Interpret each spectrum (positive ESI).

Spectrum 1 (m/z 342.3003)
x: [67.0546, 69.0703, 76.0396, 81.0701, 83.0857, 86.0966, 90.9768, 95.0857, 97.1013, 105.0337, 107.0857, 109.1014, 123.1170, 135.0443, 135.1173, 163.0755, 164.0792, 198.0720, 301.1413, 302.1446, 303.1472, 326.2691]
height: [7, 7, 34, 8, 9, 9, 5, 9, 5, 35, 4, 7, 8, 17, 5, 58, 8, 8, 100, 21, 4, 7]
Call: The ion is C20H40NO3+. Elutes at 5.8 min.

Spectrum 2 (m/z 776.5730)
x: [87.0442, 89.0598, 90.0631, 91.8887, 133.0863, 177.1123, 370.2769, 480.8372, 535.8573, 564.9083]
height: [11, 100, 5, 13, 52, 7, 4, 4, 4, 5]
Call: Best ion formula, uncertain: C38H82NO14+. Class: Organooxygen compounds. Estimated probability 0.50. Elutes at 5.8 min.
Chance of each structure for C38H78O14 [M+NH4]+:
CCCCCCCCCCCCOCCOCCOCCOCCOCCOCCOCCOCCOCCOCCOCCOCCOCCO 0.42
other 0.58

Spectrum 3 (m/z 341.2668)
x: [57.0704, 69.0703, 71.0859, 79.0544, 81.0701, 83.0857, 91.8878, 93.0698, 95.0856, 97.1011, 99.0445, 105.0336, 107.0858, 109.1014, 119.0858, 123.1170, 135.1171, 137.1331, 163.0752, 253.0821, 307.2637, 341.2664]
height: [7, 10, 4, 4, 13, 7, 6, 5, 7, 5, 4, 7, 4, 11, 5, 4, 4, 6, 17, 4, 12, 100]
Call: Best ion formula, uncertain: C18H38NaO4+. Another ion of the same compound would help confirm this. Estimated probability 0.86. Elutes at 6.0 min.

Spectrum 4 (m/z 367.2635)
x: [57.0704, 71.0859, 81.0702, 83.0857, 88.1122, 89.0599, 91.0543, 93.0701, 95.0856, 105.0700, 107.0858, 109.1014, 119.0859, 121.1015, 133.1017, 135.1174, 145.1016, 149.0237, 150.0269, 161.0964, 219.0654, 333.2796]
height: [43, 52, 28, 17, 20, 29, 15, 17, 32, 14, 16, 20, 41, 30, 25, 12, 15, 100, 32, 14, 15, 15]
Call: Best ion formula, uncertain: C25H35O2+. The call may need more than this one scan. Estimated probability 0.59. Elutes at 6.1 min.

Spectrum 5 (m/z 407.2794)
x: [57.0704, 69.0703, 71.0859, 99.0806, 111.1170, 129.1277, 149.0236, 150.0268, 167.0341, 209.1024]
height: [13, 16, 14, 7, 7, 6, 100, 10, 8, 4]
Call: C24H39O5+; most likely C24H38O5 as [M+H]+. No structure assigned. Estimated probability 0.75. Elutes at 6.3 min.

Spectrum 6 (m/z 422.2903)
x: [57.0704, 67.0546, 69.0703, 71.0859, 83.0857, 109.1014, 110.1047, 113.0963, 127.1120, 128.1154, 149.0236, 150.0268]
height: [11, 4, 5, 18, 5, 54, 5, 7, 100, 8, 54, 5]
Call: C24H40NO5+; most likely C24H36O5 as [M+NH4]+. No structure assigned. Estimated probability 0.70. Elutes at 6.5 min.
Chance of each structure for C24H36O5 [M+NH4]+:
CCCCC(CC)COC(=O)c1ccccc1C(=O)OCC(CC)CCC(C)=O (in silico) 0.11
other 0.89

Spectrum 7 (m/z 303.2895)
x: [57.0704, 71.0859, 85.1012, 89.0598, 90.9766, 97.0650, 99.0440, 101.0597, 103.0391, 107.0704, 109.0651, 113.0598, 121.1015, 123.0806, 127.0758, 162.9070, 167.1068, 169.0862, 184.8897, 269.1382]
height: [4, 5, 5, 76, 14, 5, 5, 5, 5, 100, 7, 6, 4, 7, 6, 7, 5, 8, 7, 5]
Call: Best ion formula, uncertain: C18H39O3+. Estimated probability 0.59. Elutes at 6.7 min.

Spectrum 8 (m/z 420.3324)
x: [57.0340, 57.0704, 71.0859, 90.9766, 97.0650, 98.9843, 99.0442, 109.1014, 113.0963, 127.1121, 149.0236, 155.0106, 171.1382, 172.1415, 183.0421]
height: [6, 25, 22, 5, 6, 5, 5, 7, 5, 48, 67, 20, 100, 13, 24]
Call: [M+NH4]+ of C22H42O6; a weak lead is Triethylene glycol bis(2-ethylhexanoate), CCCCC(CC)C(=O)OCCOCCOCCOC(=O)C(CC)CCCC or something close to it. Estimated probability 0.58. Elutes at 6.7 min.
Chance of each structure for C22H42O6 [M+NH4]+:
Triethylene glycol bis(2-ethylhexanoate), CCCCC(CC)C(=O)OCCOCCOCCOC(=O)C(CC)CCCC 0.43
other 0.57

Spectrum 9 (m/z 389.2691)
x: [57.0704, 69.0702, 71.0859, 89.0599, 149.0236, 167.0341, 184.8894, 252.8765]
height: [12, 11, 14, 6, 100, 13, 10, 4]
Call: C24H37O4+; most likely C24H36O4 as [M+H]+. No structure assigned. Class: Benzene and substituted derivatives. Estimated probability 0.86. Elutes at 6.7 min.
Chance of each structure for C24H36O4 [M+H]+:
2-O-(2-cyclohexylethyl) 1-O-octyl benzene-1,2-dicarboxylate, CCCCCCCCOC(=O)c1ccccc1C(=O)OCCC1CCCCC1 0.13
CCCCC(CC)COC(=O)c1ccccc1C(=O)OCCC1CCCCC1 0.13
2-O-(2-ethylcyclohexyl) 1-O-octyl benzene-1,2-dicarboxylate, CCCCCCCCOC(=O)c1ccccc1C(=O)OC1CCCCC1CC 0.05
other 0.69

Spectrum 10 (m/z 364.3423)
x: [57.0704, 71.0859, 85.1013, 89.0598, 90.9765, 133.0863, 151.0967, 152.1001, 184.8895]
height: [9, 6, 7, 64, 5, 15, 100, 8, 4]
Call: [M+NH4]+ of C20H42O4; a weak lead is 2-[2-(2-tetradecoxyethoxy)ethoxy]ethanol, CCCCCCCCCCCCCCOCCOCCOCCO or something close to it. Class: Organooxygen compounds. Estimated probability 0.51. Elutes at 6.8 min.
Chance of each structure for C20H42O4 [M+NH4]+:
2-[2-(2-tetradecoxyethoxy)ethoxy]ethanol, CCCCCCCCCCCCCCOCCOCCOCCO 0.51
2-[2-(2-tetradecan-2-yloxyethoxy)ethoxy]ethanol, CCCCCCCCCCCCC(C)OCCOCCOCCO 0.05
other 0.44

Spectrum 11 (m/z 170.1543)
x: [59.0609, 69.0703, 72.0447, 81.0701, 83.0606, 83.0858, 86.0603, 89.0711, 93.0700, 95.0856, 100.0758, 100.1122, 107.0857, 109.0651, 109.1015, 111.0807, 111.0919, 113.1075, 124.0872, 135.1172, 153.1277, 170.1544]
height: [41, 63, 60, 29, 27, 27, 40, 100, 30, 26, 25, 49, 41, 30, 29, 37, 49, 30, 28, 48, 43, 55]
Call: Best ion formula, uncertain: C10H20NO+. Estimated probability 0.82. Elutes at 7.0 min.

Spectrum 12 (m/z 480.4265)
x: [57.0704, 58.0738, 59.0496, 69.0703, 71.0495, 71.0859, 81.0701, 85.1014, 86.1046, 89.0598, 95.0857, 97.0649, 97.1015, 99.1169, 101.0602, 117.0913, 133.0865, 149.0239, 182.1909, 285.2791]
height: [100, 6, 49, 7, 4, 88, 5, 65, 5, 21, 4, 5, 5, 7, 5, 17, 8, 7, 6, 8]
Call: [M+NH4]+ of C26H54O6; a weak lead is CCCCCCCCCCCCCOCC(C)OCC(C)OCC(C)OCCOCCO or something close to it. Estimated probability 0.51. Elutes at 7.2 min.
Chance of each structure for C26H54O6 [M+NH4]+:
CCCCCCCCCCCCCOCC(C)OCC(C)OCC(C)OCCOCCO 0.35
CCCCCCCCCCCCCCOCC(C)OCC(C)OCCOCCOCCO 0.05
other 0.60

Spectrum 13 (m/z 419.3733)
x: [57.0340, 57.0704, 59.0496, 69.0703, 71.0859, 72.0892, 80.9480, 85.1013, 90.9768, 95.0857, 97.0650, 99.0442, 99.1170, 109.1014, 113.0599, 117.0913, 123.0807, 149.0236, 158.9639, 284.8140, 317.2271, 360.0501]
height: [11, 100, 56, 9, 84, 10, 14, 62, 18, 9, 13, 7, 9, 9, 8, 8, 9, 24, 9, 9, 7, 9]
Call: [M+H]+ of C24H50O5; a weak lead is CCCCCCCCCCCCOCC(C)OCC(C)OCC(C)OCC(C)O or something close to it. Estimated probability 0.53. Elutes at 7.3 min.
Chance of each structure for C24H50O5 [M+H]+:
CCCCCCCCCCCCOCC(C)OCC(C)OCC(C)OCC(C)O 0.53
2-[2-[2-(2-dodecoxypropoxy)propoxy]propoxy]propan-1-ol, CCCCCCCCCCCCOC(C)COC(C)COC(C)COC(C)CO 0.20
other 0.27

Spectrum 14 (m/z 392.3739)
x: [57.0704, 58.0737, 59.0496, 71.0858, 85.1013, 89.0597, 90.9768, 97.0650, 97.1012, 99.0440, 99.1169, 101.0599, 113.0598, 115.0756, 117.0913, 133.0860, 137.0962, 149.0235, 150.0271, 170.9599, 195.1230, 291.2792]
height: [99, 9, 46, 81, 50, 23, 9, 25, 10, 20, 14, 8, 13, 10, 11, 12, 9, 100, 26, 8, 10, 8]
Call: C22H50NO4+; most likely C22H46O4 as [M+NH4]+. No structure assigned. Estimated probability 0.71. Elutes at 7.3 min.
Chance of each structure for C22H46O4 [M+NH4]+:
2-[2-(2-hexadecoxyethoxy)ethoxy]ethanol, CCCCCCCCCCCCCCCCOCCOCCOCCO 0.24
CCCCCCCCCCCCCOCC(C)OCC(C)OCC(C)O (in silico) 0.06
other 0.70

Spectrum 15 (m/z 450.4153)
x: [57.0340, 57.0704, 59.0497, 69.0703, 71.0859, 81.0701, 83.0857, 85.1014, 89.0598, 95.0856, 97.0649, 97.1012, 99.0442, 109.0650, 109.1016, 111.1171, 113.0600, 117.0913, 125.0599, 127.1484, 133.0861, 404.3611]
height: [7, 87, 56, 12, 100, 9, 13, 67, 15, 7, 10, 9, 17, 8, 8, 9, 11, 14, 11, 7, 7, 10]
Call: C25H56NO5+; most likely C25H52O5 as [M+NH4]+. No structure assigned. Estimated probability 0.89. Elutes at 7.5 min.
Chance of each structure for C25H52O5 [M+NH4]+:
CCCCCCCCCCCCCOCC(C)OCC(C)OCC(C)OCC(C)O (in silico) 0.19
other 0.81

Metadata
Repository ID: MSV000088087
